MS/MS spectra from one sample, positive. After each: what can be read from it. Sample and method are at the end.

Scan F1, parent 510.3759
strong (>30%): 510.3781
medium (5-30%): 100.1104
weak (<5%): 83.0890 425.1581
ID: Tentative composition C30H48N5O2+. This scan alone may not settle the call. It comes off at 87 s.

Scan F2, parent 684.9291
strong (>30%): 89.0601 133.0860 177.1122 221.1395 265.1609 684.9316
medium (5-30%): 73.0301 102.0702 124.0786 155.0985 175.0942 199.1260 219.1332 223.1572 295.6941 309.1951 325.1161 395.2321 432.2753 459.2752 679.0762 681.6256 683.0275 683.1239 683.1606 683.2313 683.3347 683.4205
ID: By mass alone: 133.0860 C6H13O3+, 89.0601 C4H9O2+. Commonly read as 133.0860 (polyethylene glycol unit), 89.0601 (polyethylene glycol unit), though other structures fit. It comes off at 19 s.

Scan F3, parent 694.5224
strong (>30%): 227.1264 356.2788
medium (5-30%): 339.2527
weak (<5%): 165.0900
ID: Tentatively CC(C)(C)CC(C)(C)c1ccc(OCCOCCOCCO)cc1 (C20H34O4, [2M+NH4]+). This ion alone may not settle the call. It comes off at 78 s.
Annotated peaks: m/z 356.2788 C20H38NO4+ | m/z 339.2527 C20H35O4+ | m/z 227.1264 C12H19O4+ | m/z 165.0900 C10H13O2+

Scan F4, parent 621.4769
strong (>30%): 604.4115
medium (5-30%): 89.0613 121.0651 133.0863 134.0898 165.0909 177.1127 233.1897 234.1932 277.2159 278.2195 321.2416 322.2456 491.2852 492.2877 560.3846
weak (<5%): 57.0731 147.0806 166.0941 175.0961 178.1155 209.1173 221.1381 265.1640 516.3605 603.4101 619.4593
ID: By mass alone: 133.0863 C6H13O3+, 121.0651 C8H9O+. Commonly read as 133.0863 (polyethylene glycol unit), though other structures fit. It comes off at 67 s.

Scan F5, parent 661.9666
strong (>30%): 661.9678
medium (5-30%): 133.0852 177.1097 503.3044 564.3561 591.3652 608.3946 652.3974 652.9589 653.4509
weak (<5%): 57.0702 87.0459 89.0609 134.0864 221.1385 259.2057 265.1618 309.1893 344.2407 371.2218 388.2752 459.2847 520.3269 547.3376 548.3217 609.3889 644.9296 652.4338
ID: By mass alone: 57.0702 C4H9+. It comes off at 121 s.

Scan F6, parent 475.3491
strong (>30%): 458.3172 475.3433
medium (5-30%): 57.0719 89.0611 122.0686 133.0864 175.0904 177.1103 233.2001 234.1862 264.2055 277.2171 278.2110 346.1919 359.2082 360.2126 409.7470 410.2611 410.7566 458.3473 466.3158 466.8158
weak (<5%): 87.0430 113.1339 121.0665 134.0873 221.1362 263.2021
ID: By mass alone: 133.0864 C6H13O3+, 87.0430 C4H7O2+. Commonly read as 133.0864 (polyethylene glycol unit), though other structures fit. It comes off at 56 s.

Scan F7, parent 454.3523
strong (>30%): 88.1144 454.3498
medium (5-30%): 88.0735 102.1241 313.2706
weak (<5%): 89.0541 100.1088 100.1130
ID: Composition C26H48NO5+; not identified further. This ion alone may not settle the call. It comes off at 90 s.

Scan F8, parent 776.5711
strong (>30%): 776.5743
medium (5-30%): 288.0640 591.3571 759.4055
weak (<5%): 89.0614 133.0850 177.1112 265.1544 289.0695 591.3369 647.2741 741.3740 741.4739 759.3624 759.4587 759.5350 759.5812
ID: Tentative composition C38H82NO14+. This spectrum alone may not be enough to confirm it. It comes off at 91 s.

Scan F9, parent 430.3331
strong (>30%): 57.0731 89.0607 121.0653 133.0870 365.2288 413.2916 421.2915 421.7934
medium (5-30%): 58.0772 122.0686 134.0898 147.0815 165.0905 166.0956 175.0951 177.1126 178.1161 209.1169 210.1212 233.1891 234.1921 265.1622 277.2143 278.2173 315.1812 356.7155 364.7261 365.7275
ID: By mass alone: 121.0653 C8H9O+. It comes off at 58 s.

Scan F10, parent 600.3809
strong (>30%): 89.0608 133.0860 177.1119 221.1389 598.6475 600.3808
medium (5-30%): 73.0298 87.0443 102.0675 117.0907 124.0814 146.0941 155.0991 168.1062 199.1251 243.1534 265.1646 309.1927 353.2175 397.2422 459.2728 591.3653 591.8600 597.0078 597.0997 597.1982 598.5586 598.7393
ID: By mass alone: 133.0860 C6H13O3+, 87.0443 C4H7O2+. Commonly read as 133.0860 (polyethylene glycol unit), though other structures fit. It comes off at 18 s.

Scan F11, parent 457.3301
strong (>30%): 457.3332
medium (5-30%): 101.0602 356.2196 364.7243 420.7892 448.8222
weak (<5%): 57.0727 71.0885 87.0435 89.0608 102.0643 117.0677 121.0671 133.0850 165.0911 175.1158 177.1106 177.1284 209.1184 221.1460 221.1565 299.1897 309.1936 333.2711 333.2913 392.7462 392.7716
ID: By mass alone: 101.0602 C5H9O2+, 87.0435 C4H7O2+. It comes off at 112 s.

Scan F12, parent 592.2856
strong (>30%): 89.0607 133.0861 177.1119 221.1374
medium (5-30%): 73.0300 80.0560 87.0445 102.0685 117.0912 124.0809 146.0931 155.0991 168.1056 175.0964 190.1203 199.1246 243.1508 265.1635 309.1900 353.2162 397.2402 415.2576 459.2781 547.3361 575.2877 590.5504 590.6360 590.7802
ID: By mass alone: 133.0861 C6H13O3+, 117.0912 C6H13O2+, 87.0445 C4H7O2+. Commonly read as 133.0861 (polyethylene glycol unit), though other structures fit. It comes off at 18 s.

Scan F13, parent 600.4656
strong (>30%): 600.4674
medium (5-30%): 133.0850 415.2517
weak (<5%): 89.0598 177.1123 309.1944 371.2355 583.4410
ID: [M+NH4]+ of C30H62O10; probably Polidocanol, CCCCCCCCCCCCOCCOCCOCCOCCOCCOCCOCCOCCOCCO or a near isomer. It comes off at 88 s.
Candidates for C30H62O10 [M+NH4]+, with the chance of each: Polidocanol, CCCCCCCCCCCCOCCOCCOCCOCCOCCOCCOCCOCCOCCO 0.85 | something else 0.15
Annotated peaks: m/z 600.4674 C30H66NO10+ (precursor) | m/z 583.4410 C30H63O10+ (NH3 lost) | m/z 415.2517 C18H39O10+ (C12H27N lost) | m/z 177.1123 C8H17O4+ | m/z 133.0850 C6H13O3+ | m/z 89.0598 C4H9O2+

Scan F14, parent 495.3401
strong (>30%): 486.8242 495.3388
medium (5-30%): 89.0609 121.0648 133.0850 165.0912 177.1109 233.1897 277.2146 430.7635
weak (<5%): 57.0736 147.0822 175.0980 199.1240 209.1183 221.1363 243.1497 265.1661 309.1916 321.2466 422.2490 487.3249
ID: By mass alone: 165.0912 C10H13O2+, 121.0648 C8H9O+. It comes off at 59 s.

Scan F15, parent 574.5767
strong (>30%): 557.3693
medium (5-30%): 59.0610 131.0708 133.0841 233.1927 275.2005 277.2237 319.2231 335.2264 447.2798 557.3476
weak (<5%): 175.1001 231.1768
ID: By mass alone: 131.0708 C6H11O3+, 59.0610 C2H7N2+. It comes off at 61 s.

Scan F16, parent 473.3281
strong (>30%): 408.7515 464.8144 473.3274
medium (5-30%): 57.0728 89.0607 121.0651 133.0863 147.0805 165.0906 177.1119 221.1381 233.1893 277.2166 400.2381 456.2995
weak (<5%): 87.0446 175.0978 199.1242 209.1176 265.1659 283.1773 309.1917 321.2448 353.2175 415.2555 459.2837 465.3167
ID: By mass alone: 133.0863 C6H13O3+, 121.0651 C8H9O+. Commonly read as 133.0863 (polyethylene glycol unit), though other structures fit. It comes off at 43 s.

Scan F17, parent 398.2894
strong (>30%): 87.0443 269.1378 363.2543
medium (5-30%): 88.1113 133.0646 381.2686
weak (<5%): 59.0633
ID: By mass alone: 88.1113 C5H14N+, 87.0443 C4H7O2+. It comes off at 97 s.

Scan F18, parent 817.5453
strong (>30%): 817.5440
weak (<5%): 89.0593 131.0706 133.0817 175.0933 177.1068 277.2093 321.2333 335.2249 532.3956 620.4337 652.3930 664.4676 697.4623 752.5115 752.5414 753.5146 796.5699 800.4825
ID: By mass alone: 131.0706 C6H11O3+, 89.0593 C4H9O2+. Commonly read as 89.0593 (polyethylene glycol unit), though other structures fit. It comes off at 119 s.

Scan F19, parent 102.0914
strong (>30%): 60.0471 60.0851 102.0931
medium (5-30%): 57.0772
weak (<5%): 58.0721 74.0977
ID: Tentative composition C5H12NO+. It comes off at 5 s.

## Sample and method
Species: Rattus norvegicus
Treatment: rest (no exercise)
Method: positive mode
Strain: high capacity runner (HCR)
Material: isolated skeletal muscle mitochondria (gastrocnemius)
Data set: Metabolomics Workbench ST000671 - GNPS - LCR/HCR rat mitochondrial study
